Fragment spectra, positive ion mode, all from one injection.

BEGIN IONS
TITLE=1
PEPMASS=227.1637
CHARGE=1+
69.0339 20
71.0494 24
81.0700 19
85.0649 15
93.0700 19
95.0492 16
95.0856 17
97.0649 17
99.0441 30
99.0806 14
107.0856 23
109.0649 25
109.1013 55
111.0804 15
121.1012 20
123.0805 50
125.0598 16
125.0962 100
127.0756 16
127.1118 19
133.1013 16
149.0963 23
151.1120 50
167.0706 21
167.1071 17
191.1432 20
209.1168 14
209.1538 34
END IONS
Losses from the precursor: H2O to 209.1538, 2 H2O to 191.1432. Small ions: 151.1120 C10H15O+, 127.1118 C8H15O+, 127.0756 C7H11O2+, 125.0598 C7H9O2+, 111.0804 C7H11O+, 109.1013 C8H13+, 109.0649 C7H9O+, 107.0856 C8H11+, 99.0806 C6H11O+, 99.0441 C5H7O2+, 97.0649 C6H9O+, 95.0856 C7H11+, 95.0492 C6H7O+, 93.0700 C7H9+, 85.0649 C5H9O+, 81.0700 C6H9+, 71.0494 C4H7O+, 69.0339 C4H5O+. RT = 1.5 min

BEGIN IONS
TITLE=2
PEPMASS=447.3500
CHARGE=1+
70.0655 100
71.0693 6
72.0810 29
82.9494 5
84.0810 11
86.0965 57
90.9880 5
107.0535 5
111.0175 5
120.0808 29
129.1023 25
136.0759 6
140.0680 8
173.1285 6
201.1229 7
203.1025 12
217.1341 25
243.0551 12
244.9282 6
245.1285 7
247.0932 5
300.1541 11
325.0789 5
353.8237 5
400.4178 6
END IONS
Small ions: 136.0759 C8H10NO+, 129.1023 C6H13N2O+, 120.0808 C8H10N+, 86.0965 C5H12N+, 84.0810 C5H10N+, 72.0810 C4H10N+, 70.0655 C4H8N+. Possible markers: 120.0808 (phenylalanine immonium), 86.0965 (leucine or isoleucine immonium), 70.0655 (proline immonium). RT = 1.5 min

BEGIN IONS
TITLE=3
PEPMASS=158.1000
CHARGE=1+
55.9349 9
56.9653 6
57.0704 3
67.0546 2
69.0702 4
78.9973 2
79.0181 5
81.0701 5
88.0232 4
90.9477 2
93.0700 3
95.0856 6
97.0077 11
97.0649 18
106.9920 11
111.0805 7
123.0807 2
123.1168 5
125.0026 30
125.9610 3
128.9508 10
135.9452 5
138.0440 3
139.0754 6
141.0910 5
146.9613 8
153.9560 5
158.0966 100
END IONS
Small ions: 95.0856 C7H11+, 81.0701 C6H9+, 69.0702 C5H9+, 67.0546 C5H7+, 57.0704 C4H9+. RT = 1.5 min

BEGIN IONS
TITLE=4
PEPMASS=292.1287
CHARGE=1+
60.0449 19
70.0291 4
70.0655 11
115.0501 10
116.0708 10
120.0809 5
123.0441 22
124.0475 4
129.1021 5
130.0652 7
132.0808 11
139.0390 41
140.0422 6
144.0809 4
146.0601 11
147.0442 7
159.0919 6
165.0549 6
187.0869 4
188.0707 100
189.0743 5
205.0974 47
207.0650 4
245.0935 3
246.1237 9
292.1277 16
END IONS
[M+H]+ of C14H17N3O4; probably NC(CO)C(=O)NC(Cc1c[nH]c2ccccc12)C(=O)O or a near isomer. Likely class: Carboxylic acids and derivatives. RT = 1.5 min.
Candidates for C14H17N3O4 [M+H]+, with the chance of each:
0.74 NC(CO)C(=O)NC(Cc1c[nH]c2ccccc12)C(=O)O
0.26 not listed
Assigned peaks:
60.0449 = C2H6NO+
70.0655 = C4H8N+
115.0501 = C4H7N2O2+
116.0708 = C5H10NO2+
120.0809 = C8H10N+
123.0441 = C7H7O2+
129.1021 = C6H13N2O+
130.0652 = C9H8N+
132.0808 = C9H10N+
139.0390 = C7H7O3+
144.0809 = C10H10N+
146.0601 = C9H8NO+
147.0442 = C9H7O2+
159.0919 = C10H11N2+
165.0549 = C9H9O3+
187.0869 = C11H11N2O+
188.0707 = C11H10NO2+
205.0974 = C11H13N2O2+ loss of C3H5NO2
246.1237 = C13H16N3O2+ loss of CH2O2
292.1277 = precursor

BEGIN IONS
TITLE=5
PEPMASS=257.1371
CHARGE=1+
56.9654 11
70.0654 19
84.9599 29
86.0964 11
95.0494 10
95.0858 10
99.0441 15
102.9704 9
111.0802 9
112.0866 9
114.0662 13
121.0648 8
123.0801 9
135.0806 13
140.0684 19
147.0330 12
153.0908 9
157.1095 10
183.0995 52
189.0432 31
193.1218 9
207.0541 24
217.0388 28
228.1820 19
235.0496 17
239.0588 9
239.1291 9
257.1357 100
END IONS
Losses from the precursor: CH2O2 + H2O to 193.1218, C6H10O4 to 111.0802. Small ions: 135.0806 C9H11O+, 114.0662 C4H8N3O+, 112.0866 C5H10N3+, 99.0441 C5H7O2+, 95.0858 C7H11+, 95.0494 C6H7O+, 86.0964 C5H12N+, 70.0654 C4H8N+. Possible markers: 86.0964 (leucine or isoleucine immonium), 70.0654 (proline immonium). RT = 1.5 min

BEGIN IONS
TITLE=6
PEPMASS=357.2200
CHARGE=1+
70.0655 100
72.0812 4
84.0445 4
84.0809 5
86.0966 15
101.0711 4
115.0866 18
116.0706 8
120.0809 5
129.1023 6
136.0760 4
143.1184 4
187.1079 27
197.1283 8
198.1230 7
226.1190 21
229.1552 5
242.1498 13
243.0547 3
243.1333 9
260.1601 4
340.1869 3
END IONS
Small ions: 129.1023 C6H13N2O+, 116.0706 C5H10NO2+, 115.0866 C5H11N2O+, 86.0966 C5H12N+, 70.0655 C4H8N+. Possible markers: 70.0655 (proline immonium). RT = 1.6 min

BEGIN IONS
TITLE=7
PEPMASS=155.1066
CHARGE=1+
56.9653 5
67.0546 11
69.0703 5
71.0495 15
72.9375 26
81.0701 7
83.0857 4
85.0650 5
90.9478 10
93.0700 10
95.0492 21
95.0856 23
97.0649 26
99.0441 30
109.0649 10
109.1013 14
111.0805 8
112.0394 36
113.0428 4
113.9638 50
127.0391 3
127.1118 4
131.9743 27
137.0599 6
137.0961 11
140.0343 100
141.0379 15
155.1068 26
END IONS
Ion formula C9H15O2+; adduct and structure open. Possibly formed in the source. Some main peaks are unassigned, so the spectrum may be mixed. RT = 1.6 min

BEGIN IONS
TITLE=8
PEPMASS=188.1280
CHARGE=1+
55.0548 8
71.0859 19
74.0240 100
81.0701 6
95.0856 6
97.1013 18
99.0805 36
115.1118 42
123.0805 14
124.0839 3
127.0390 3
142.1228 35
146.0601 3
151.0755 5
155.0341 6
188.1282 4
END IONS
Likely 2-amino-4-oxononanoic acid, CCCCCC(=O)CC(N)C(=O)O (C9H17NO3, [M+H]+). Likely class: Carboxylic acids and derivatives. RT = 1.6 min.
Candidates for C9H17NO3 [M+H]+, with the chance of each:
0.70 2-amino-4-oxononanoic acid, CCCCCC(=O)CC(N)C(=O)O
0.30 not listed
Assigned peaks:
55.0548 = C4H7+
71.0859 = C5H11+ (*CCCCC)
74.0240 = C2H4NO2+
81.0701 = C6H9+
95.0856 = C7H11+ loss of C2H7NO3
97.1013 = C7H13+ loss of C2H5NO3
99.0805 = C6H11O+ (*C(=O)CCCCC)
115.1118 = C7H15O+ (*CC(=O)CCCCC)
142.1228 = C8H16NO+ loss of CH2O2
188.1282 = precursor

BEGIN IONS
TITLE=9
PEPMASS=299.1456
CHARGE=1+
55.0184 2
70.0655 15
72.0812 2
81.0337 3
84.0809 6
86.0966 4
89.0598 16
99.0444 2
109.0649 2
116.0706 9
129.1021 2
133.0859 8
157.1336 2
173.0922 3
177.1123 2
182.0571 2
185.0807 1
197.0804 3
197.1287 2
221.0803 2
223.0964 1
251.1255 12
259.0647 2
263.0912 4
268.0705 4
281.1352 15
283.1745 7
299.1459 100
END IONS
Losses from the precursor: H2O to 281.1352. Small ions: 116.0706 C5H10NO2+, 109.0649 C7H9O+, 99.0444 C5H7O2+, 89.0598 C4H9O2+, 86.0966 C5H12N+, 84.0809 C5H10N+, 81.0337 C5H5O+, 72.0812 C4H10N+, 70.0655 C4H8N+, 55.0184 C3H3O+. Possible markers: 89.0598 (polyethylene glycol unit), 86.0966 (leucine or isoleucine immonium), 84.0809 (lysine or pipecolate immonium). Candidate ion formulas, none certain: C10H23N2O8+ (score 0.10, explains 74%). RT = 1.6 min

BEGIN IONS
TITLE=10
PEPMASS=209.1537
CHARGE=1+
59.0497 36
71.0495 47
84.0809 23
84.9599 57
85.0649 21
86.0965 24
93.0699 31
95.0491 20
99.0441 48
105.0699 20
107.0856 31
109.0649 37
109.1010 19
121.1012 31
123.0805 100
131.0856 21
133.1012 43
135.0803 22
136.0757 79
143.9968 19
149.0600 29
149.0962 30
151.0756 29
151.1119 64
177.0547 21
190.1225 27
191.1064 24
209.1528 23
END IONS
Small ions: 151.1119 C10H15O+, 149.0962 C10H13O+, 136.0757 C8H10NO+, 109.1010 C8H13+, 109.0649 C7H9O+, 107.0856 C8H11+, 105.0699 C8H9+, 99.0441 C5H7O2+, 95.0491 C6H7O+, 93.0699 C7H9+, 86.0965 C5H12N+, 85.0649 C5H9O+, 71.0495 C4H7O+, 59.0497 C3H7O+. Possible markers: 136.0757 (tyrosine immonium), 86.0965 (leucine or isoleucine immonium). RT = 1.6 min

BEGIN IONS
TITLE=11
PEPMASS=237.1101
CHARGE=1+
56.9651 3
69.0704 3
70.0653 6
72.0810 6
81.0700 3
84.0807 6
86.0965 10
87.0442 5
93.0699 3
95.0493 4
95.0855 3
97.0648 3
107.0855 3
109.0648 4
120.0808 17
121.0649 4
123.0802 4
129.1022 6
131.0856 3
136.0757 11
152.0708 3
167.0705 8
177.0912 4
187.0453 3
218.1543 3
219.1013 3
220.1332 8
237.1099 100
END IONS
Small ions: 120.0808 C8H10N+, 109.0648 C7H9O+, 107.0855 C8H11+, 97.0648 C6H9O+, 95.0855 C7H11+, 95.0493 C6H7O+, 93.0699 C7H9+, 87.0442 C4H7O2+, 86.0965 C5H12N+, 84.0807 C5H10N+, 81.0700 C6H9+, 72.0810 C4H10N+, 70.0653 C4H8N+, 69.0704 C5H9+. Possible markers: 120.0808 (phenylalanine immonium), 86.0965 (leucine or isoleucine immonium), 84.0807 (lysine or pipecolate immonium). RT = 1.6 min

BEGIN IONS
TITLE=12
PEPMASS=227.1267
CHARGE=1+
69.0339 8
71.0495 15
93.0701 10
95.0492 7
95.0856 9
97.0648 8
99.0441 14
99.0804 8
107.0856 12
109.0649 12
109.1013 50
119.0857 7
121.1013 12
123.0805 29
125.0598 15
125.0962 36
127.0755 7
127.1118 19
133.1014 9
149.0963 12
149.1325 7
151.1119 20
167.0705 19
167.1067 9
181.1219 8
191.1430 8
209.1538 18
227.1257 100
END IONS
Losses from the precursor: CH2O2 to 181.1219, C2H4O2 to 167.1067, C5H8O4 to 95.0856. Candidate ion formulas, none certain: C12H19O4+ (score 0.85, explains 91%). If C12H19O4+: assigned ions: 181.1219 C11H17O2+, 167.1067 C10H15O2+, 167.0705 C9H11O3+, 151.1119 C10H15O+, 149.1325 C11H17+, 149.0963 C10H13O+, 127.1118 C8H15O+, 127.0755 C7H11O2+, 125.0598 C7H9O2+, 119.0857 C9H11+, 109.1013 C8H13+, 109.0649 C7H9O+, 107.0856 C8H11+, 99.0804 C6H11O+, 99.0441 C5H7O2+, 97.0648 C6H9O+, 95.0856 C7H11+, 95.0492 C6H7O+, 93.0701 C7H9+, 71.0495 C4H7O+, 69.0339 C4H5O+. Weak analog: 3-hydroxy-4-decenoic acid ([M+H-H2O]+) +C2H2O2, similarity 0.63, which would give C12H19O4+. RT = 1.6 min

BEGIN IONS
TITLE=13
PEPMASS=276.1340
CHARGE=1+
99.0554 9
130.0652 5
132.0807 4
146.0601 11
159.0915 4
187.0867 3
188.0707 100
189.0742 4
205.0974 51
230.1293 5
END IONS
[M+H]+ of C14H17N3O3; probably Alanyl-tryptophan, CC(N)C(=O)NC(Cc1c[nH]c2ccccc12)C(=O)O or a near isomer. Likely class: Carboxylic acids and derivatives. RT = 1.6 min.
Candidates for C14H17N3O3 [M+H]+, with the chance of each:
0.73 Alanyl-tryptophan, CC(N)C(=O)NC(Cc1c[nH]c2ccccc12)C(=O)O
0.27 not listed
Assigned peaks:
99.0554 = C4H7N2O+
130.0652 = C9H8N+
132.0807 = C9H10N+
146.0601 = C9H8NO+
188.0707 = C11H10NO2+ loss of C3H8N2O
205.0974 = C11H13N2O2+ loss of C3H5NO
230.1293 = C13H16N3O+ loss of CH2O2

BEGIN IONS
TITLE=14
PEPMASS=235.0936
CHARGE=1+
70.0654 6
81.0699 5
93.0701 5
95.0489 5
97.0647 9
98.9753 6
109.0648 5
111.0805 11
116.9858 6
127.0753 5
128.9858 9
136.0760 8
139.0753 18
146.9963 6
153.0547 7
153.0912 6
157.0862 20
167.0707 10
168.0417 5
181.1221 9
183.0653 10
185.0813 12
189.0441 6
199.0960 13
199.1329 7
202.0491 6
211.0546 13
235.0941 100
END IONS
Small ions: 157.0862 C8H13O3+, 153.0547 C8H9O3+, 111.0805 C7H11O+, 109.0648 C7H9O+, 93.0701 C7H9+, 81.0699 C6H9+, 70.0654 C4H8N+. Possible markers: 70.0654 (proline immonium). RT = 1.6 min

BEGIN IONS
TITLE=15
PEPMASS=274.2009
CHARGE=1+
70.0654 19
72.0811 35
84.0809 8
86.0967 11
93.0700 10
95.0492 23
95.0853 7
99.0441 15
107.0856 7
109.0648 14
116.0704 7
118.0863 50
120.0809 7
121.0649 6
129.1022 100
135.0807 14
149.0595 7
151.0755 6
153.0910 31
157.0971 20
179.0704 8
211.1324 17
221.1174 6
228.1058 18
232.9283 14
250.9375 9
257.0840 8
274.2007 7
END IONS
Best ion formula, uncertain: C14H28NO4+. This scan alone may not settle the call. RT = 1.7 min.
Assigned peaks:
70.0654 = C4H8N+
72.0811 = C4H10N+
84.0809 = C5H10N+
86.0967 = C5H12N+
93.0700 = C7H9+
95.0492 = C6H7O+
95.0853 = C7H11+
99.0441 = C5H7O2+
107.0856 = C8H11+
109.0648 = C7H9O+
116.0704 = C5H10NO2+
118.0863 = C5H12NO2+
120.0809 = C8H10N+
121.0649 = C8H9O+
135.0807 = C9H11O+
149.0595 = C9H9O2+
211.1324 = C12H19O3+ loss of C2H9NO
274.2007 = precursor

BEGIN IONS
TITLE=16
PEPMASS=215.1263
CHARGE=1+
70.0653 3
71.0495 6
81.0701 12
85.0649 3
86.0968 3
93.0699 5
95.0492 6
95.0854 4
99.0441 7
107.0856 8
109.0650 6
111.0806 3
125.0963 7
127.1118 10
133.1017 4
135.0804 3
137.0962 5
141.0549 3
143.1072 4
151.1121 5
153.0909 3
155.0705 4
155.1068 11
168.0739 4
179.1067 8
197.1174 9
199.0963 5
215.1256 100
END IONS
Small ions: 155.1068 C9H15O2+, 155.0705 C8H11O3+, 151.1121 C10H15O+, 143.1072 C8H15O2+, 141.0549 C7H9O3+, 137.0962 C9H13O+, 127.1118 C8H15O+, 111.0806 C7H11O+, 109.0650 C7H9O+, 107.0856 C8H11+, 99.0441 C5H7O2+, 95.0854 C7H11+, 95.0492 C6H7O+, 93.0699 C7H9+, 86.0968 C5H12N+, 85.0649 C5H9O+, 81.0701 C6H9+, 71.0495 C4H7O+, 70.0653 C4H8N+. Possible markers: 86.0968 (leucine or isoleucine immonium), 70.0653 (proline immonium). RT = 1.7 min

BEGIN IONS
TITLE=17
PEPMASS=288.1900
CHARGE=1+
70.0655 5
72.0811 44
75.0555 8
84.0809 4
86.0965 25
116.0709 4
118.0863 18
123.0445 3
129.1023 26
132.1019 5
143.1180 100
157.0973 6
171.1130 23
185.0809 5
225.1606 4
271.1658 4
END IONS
Ion C13H26N3O4+, likely [M+H]+ of C13H25N3O4; structure open. RT = 1.7 min.
Assigned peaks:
70.0655 = C4H8N+
72.0811 = C4H10N+
75.0555 = C2H7N2O+
86.0965 = C5H12N+
118.0863 = C5H12NO2+
129.1023 = C6H13N2O+
132.1019 = C6H14NO2+
143.1180 = C7H15N2O+
157.0973 = C7H13N2O2+
171.1130 = C8H15N2O2+
185.0809 = C9H13O4+
225.1606 = C12H21N2O2+ loss of CH5NO2
271.1658 = C13H23N2O4+ loss of NH3

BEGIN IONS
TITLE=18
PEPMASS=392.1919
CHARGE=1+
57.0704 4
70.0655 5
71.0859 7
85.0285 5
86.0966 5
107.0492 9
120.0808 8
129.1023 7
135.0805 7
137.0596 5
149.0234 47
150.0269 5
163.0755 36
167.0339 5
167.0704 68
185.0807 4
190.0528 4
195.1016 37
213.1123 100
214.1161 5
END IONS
Tentatively Dihydrosyringin, COc1cc(CCCO)cc(OC)c1OC1OC(CO)C(O)C(O)C1O or a related isomer (C17H26O9, [M+NH4]+). Likely class: Organooxygen compounds. RT = 1.7 min.
Candidates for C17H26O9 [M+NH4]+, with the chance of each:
0.61 Dihydrosyringin, COc1cc(CCCO)cc(OC)c1OC1OC(CO)C(O)C(O)C1O
0.39 not listed
Assigned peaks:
57.0704 = C4H9+
71.0859 = C5H11+
85.0285 = C4H5O2+
107.0492 = C7H7O+
135.0805 = C9H11O+
137.0596 = C8H9O2+
149.0234 = C8H5O3+
163.0755 = C10H11O2+
167.0339 = C8H7O4+
167.0704 = C9H11O3+
185.0807 = C9H13O4+
195.1016 = C11H15O3+
213.1123 = C11H17O4+

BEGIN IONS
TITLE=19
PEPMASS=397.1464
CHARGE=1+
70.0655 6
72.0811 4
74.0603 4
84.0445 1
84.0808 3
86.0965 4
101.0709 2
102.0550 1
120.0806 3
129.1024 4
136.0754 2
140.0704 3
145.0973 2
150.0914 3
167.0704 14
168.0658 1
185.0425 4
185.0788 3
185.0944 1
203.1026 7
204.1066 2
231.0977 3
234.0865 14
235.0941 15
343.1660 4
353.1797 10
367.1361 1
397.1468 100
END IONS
Losses from the precursor: C6H10O5 to 235.0941. Small ions: 168.0658 C8H10NO3+, 150.0914 C9H12NO+, 145.0973 C6H13N2O2+, 129.1024 C6H13N2O+, 120.0806 C8H10N+, 102.0550 C4H8NO2+, 101.0709 C4H9N2O+, 86.0965 C5H12N+, 84.0808 C5H10N+, 84.0445 C4H6NO+, 74.0603 C3H8NO+, 72.0811 C4H10N+, 70.0655 C4H8N+. Possible markers: 120.0806 (phenylalanine immonium), 86.0965 (leucine or isoleucine immonium), 84.0808 (lysine or pipecolate immonium). Candidate ion formulas, none certain: C15H21N6O7+ (score 0.20, explains 89%). RT = 1.7 min

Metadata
Species: Homo sapiens
Acquired on: Q Exactive
Sample: extract: ethanol-water (9:1); method: C18 positive ESI, Q Exactive; clinical group: healthy; material: vagina
Dataset: Amerindians UrbanizationGradient
Keywords: feces, urine, skin, urban
Accession: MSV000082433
